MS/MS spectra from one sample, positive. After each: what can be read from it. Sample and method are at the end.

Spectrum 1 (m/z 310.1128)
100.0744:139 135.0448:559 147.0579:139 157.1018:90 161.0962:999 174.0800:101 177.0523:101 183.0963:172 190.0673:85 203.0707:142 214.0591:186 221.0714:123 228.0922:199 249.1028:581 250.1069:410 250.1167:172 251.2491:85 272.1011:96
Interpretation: Small ions: 157.1018 C12H13+. Elutes at 649 s.

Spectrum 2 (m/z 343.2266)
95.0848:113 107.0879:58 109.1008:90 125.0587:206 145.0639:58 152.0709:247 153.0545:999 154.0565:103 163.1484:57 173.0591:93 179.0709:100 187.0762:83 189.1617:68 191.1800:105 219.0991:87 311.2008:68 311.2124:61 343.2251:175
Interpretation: C22H31O3+; most likely C22H30O3 as [M+H]+. No structure assigned. Elutes at 650 s.
Assigned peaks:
m/z 95.0848 C7H11+
m/z 109.1008 C8H13+
m/z 125.0587 C7H9O2+
m/z 145.0639 C10H9O+ (loss of C12H22O2)
m/z 153.0545 C8H9O3+ (loss of C14H22)
m/z 163.1484 C12H19+ (loss of C10H12O3)
m/z 173.0591 C11H9O2+ (loss of C11H22O)
m/z 179.0709 C10H11O3+ (loss of C12H20)
m/z 187.0762 C12H11O2+ (loss of C10H20O)
m/z 191.1800 C14H23+ (loss of C8H8O3)
m/z 311.2008 C21H27O2+ (loss of CH4O)
m/z 343.2251 precursor

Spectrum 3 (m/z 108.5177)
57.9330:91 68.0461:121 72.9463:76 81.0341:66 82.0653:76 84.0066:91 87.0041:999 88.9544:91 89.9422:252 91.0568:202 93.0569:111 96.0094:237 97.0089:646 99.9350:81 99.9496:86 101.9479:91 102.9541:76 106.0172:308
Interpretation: No annotation. Elutes at 641 s.

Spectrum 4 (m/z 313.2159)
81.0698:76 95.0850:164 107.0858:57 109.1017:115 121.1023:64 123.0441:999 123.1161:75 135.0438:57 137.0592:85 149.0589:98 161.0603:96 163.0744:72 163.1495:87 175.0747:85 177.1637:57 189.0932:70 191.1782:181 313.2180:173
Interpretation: Candidate ion formulas, none certain: C21H29O2+ (score 0.92, explains 77%). Under C21H29O2+: peaks explained: 177.1637 C13H21+, 175.0747 C11H11O2+, 163.0744 C10H11O2+, 161.0603 C10H9O2+, 149.0589 C9H9O2+, 137.0592 C8H9O2+, 135.0438 C8H7O2+, 123.1161 C9H15+, 123.0441 C7H7O2+, 109.1017 C8H13+, 107.0858 C8H11+, 95.0850 C7H11+, 81.0698 C6H9+. Elutes at 658 s.

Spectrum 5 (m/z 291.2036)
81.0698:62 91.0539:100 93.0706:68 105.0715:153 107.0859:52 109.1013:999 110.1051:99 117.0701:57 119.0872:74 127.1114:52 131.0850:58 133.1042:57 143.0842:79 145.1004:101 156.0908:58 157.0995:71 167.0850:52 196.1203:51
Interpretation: Small ions: 109.1013 C8H13+, 107.0859 C8H11+, 93.0706 C7H9+, 91.0539 C7H7+, 81.0698 C6H9+. Elutes at 645 s.

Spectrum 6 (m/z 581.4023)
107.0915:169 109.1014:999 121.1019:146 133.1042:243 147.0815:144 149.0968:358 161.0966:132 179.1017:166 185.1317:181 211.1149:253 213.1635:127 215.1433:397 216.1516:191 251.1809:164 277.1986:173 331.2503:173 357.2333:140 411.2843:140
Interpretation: Small ions: 149.0968 C10H13O+, 121.1019 C9H13+, 109.1014 C8H13+. Elutes at 647 s.

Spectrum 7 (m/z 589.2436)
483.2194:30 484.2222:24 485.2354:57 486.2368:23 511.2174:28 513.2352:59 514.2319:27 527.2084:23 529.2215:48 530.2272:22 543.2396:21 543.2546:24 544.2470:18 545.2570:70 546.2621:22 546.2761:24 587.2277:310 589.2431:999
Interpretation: Ion formula probably C35H33N4O5+. Elutes at 668 s.

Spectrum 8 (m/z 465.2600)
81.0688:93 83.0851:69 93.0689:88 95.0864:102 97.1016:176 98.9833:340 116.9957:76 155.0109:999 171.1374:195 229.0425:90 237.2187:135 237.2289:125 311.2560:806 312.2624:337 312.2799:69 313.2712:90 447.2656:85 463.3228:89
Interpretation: Ion formula probably C22H42O8P+. Class: Glycerophospholipids. A better scan would help confirm this. Elutes at 642 s.
Assigned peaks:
m/z 83.0851 C6H11+
m/z 93.0689 C7H9+
m/z 95.0864 C7H11+
m/z 97.1016 C7H13+
m/z 98.9833 H4O4P+
m/z 155.0109 C3H8O5P+
m/z 171.1374 C10H19O2+

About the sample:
Species: Dictyotales
Acquired on: UHPLC-ESI-MS qTof
Preparation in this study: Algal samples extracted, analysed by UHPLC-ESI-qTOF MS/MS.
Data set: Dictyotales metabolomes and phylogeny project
